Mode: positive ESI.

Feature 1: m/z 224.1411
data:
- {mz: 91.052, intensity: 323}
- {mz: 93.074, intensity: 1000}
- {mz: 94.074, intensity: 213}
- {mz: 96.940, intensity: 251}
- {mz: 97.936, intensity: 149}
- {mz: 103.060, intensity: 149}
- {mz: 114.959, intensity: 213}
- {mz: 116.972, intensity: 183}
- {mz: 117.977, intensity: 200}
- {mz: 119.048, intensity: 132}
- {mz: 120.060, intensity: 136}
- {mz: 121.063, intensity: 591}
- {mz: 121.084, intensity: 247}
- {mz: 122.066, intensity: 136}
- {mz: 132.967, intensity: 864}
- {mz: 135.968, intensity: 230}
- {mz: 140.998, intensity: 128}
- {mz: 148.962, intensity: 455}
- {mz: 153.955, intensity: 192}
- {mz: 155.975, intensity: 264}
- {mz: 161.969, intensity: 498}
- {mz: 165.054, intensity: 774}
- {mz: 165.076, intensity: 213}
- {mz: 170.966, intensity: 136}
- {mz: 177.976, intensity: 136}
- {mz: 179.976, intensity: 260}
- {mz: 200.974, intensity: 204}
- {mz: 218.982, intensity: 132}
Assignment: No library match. No formula scored well. Retention time: 864 s.
